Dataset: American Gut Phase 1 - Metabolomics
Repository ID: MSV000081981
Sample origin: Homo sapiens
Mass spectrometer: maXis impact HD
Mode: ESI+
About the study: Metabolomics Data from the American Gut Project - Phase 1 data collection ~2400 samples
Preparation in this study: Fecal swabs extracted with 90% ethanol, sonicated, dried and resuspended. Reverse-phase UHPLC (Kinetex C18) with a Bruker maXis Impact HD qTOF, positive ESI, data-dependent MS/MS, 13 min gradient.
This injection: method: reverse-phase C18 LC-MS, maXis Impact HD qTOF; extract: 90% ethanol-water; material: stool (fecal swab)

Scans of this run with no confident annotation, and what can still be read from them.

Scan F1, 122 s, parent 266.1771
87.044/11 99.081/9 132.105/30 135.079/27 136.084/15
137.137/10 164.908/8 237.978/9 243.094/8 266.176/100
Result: Low-mass fragments fit 99.081 C6H11O+.

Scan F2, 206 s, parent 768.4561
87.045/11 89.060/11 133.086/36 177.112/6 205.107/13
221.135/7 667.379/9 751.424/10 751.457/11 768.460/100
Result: Low-mass fragments fit 89.060 C4H9O2+, 87.045 C4H7O2+. Possible markers: 89.060 (polyethylene glycol unit).

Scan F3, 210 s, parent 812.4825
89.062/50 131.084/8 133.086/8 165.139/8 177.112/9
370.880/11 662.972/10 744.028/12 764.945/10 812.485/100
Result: Low-mass fragments fit 165.139 C10H17N2+.

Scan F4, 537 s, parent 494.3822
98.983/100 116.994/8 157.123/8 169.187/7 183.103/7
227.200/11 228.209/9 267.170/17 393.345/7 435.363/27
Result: Low-mass fragments fit 157.123 C9H17O2+.
